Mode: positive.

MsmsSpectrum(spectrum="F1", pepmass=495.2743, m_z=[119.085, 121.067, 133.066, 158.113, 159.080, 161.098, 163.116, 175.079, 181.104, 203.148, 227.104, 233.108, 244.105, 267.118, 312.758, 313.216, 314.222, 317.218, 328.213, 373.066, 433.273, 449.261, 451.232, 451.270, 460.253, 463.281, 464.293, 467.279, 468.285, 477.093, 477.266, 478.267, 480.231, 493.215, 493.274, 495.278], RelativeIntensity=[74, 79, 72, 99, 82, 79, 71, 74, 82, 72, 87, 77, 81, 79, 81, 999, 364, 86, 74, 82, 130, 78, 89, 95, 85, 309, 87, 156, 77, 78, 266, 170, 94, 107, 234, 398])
Ion formula probably C30H39O6+. Observed at 4.2 min.
Annotated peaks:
- m/z 119.085 C9H11+
- m/z 133.066 C9H9O+
- m/z 159.080 C11H11O+
- m/z 267.118 C21H15+
- m/z 313.216 C21H29O2+
- m/z 433.273 C29H37O3+ loss of CH2O3
- m/z 467.279 C29H39O5+ loss of CO
- m/z 477.266 C30H37O5+ loss of H2O

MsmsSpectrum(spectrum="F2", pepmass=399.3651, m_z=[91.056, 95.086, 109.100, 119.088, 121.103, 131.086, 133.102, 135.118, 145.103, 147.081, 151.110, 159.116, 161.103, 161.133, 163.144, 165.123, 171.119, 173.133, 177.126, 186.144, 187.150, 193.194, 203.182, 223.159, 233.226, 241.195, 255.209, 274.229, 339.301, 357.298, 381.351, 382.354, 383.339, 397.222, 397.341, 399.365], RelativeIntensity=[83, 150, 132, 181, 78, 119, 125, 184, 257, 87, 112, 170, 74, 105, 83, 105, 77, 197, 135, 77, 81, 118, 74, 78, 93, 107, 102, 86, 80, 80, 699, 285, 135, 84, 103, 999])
Ion formula probably C28H47O+. Likely class: Steroids and steroid derivatives. Observed at 9.7 min.
Annotated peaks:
- m/z 91.056 C7H7+
- m/z 95.086 C7H11+
- m/z 109.100 C8H13+
- m/z 131.086 C10H11+
- m/z 133.102 C10H13+
- m/z 135.118 C10H15+
- m/z 145.103 C11H13+
- m/z 147.081 C10H11O+
- m/z 151.110 C10H15O+
- m/z 159.116 C12H15+
- m/z 161.133 C12H17+
- m/z 173.133 C13H17+
- m/z 177.126 C12H17O+
- m/z 187.150 C14H19+
- m/z 193.194 C14H25+
- m/z 233.226 C17H29+
- m/z 241.195 C18H25+
- m/z 255.209 C19H27+
- m/z 339.301 C25H39+ loss of C3H8O
- m/z 381.351 C28H45+ loss of H2O
- m/z 399.365 C28H47O+ precursor
Possible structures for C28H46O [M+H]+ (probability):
- Dihydrotachysterol, CC1CCC(O)CC1=CC=C1CCCC2(C)C1CCC2C(C)C=CC(C)C(C)C (0.21)
- campesta-7,22E-dien-3beta-ol, CC(C)C(C)C=CC(C)C1CCC2C3=CCC4CC(O)CCC4(C)C3CCC21C (0.07)
- Brassicasterol, CC(C)C(C)C=CC(C)C1CCC2C3CC=C4CC(O)CCC4(C)C3CCC12C (0.05)
- ergosta-5,7-dien-3betabeta-ol, CC(C)C(C)CCC(C)C1CCC2C3=CC=C4CC(O)CCC4(C)C3CCC21C (0.04)
- other (0.63)

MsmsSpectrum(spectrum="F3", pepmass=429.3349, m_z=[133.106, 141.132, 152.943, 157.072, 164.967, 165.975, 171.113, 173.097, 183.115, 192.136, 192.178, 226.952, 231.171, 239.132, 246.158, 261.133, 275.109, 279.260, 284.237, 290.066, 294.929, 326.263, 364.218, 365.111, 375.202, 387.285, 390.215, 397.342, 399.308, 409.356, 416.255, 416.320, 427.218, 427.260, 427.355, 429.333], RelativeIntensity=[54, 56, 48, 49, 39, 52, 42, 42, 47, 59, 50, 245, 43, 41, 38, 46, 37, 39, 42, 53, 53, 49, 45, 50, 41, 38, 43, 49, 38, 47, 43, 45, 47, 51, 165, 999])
Ion formula probably C28H45O3+. This scan alone may not settle the call. Observed at 9.9 min.

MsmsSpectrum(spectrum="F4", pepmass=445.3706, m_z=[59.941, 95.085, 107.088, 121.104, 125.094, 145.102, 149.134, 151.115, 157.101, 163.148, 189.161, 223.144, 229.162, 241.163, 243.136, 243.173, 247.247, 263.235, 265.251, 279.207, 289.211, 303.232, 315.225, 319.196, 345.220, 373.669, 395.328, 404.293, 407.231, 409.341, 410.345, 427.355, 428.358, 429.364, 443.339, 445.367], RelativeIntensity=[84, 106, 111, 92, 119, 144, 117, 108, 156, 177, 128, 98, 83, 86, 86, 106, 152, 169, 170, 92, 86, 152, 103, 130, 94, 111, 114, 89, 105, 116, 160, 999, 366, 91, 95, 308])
Ion formula probably C29H49O3+. Observed at 7.9 min.
Annotated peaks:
- m/z 95.085 C7H11+
- m/z 145.102 C11H13+
- m/z 149.134 C11H17+
- m/z 157.101 C12H13+
- m/z 163.148 C12H19+
- m/z 243.136 C16H19O2+
- m/z 243.173 C17H23O+
- m/z 263.235 C18H31O+
- m/z 265.251 C18H33O+
- m/z 303.232 C20H31O2+
- m/z 395.328 C28H43O+ loss of CH6O2
- m/z 427.355 C29H47O2+ loss of H2O
- m/z 445.367 C29H49O3+ precursor

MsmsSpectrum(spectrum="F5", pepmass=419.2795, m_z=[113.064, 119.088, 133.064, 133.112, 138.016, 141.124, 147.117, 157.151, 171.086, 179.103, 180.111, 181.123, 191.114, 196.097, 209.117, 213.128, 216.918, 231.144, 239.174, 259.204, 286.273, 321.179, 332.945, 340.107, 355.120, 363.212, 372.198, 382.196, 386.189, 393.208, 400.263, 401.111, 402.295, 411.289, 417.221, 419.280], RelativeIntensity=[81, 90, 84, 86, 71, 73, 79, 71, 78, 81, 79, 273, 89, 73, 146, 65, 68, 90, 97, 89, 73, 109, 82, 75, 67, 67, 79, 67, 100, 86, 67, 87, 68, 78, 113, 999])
Ion formula probably C25H39O5+. Observed at 4.3 min.

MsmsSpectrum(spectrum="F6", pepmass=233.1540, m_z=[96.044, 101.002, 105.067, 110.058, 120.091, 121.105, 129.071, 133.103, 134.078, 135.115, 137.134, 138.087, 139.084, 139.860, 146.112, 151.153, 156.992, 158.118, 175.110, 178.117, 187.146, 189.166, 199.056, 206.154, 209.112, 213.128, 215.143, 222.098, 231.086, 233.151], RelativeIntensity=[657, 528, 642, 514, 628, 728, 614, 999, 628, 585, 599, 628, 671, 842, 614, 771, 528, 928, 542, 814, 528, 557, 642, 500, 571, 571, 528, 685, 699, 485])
Ion formula probably C15H21O2+. Some main peaks are unassigned, so the spectrum may be mixed. Observed at 3.8 min.

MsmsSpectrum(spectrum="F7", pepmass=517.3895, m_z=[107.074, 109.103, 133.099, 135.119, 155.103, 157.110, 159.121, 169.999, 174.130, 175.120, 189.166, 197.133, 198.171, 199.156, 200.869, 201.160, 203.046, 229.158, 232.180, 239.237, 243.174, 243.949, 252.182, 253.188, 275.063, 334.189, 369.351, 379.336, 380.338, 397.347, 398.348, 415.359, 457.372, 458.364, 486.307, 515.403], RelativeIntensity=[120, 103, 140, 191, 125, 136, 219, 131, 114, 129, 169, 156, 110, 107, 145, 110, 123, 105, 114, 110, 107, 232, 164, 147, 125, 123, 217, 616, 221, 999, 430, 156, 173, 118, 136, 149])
Ion formula probably C32H53O5+. Some main peaks are unassigned, so the spectrum may be mixed. Observed at 10.1 min.

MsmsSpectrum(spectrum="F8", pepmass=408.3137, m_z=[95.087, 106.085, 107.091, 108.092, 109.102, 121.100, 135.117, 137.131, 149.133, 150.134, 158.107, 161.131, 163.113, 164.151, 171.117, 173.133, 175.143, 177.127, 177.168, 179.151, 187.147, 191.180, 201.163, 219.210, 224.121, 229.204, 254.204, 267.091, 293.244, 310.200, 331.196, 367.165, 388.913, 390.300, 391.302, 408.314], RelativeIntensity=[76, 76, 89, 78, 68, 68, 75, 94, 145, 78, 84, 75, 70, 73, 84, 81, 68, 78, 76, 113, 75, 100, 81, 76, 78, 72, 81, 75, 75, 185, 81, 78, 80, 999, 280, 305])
Ion formula probably C24H42NO4+. Observed at 6.6 min.
Annotated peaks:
- m/z 95.087 C7H11+
- m/z 106.085 C4H12NO2+
- m/z 109.102 C8H13+
- m/z 121.100 C9H13+
- m/z 135.117 C10H15+
- m/z 137.131 C10H17+
- m/z 149.133 C11H17+
- m/z 161.131 C12H17+
- m/z 163.113 C11H15O+
- m/z 171.117 C13H15+
- m/z 173.133 C13H17+
- m/z 177.127 C12H17O+
- m/z 187.147 C14H19+
- m/z 191.180 C14H23+
- m/z 201.163 C15H21+
- m/z 219.210 C16H27+
- m/z 310.200 C17H28NO4+ loss of C7H14
- m/z 390.300 C24H40NO3+ loss of H2O
- m/z 408.314 C24H42NO4+ precursor

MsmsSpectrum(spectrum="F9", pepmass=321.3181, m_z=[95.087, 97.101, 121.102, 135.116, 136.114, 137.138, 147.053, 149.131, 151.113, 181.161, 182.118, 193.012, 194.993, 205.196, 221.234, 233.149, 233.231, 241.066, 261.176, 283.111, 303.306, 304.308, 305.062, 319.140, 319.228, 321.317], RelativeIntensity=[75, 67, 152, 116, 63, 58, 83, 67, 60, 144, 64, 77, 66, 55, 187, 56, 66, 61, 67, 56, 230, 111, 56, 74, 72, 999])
Ion formula probably C22H41O+. Observed at 8.8 min.

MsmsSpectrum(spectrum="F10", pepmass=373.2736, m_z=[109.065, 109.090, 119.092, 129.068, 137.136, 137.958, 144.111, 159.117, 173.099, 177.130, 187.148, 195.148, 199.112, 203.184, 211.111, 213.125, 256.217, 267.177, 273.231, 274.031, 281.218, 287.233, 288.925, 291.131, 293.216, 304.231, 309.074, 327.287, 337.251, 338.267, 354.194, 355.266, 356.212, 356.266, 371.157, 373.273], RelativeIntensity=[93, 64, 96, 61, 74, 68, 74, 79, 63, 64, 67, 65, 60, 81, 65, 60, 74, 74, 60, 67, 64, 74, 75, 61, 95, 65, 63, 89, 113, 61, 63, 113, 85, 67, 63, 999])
Ion formula probably C24H37O3+. Observed at 5.5 min.

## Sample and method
Organism: Cyanobacteria
MS platform: maXis
Preparation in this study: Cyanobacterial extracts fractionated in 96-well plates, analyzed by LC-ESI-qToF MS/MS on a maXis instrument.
This injection: method: LC-ESI-qToF MS/MS, maXis
Project: Cyanobacteria
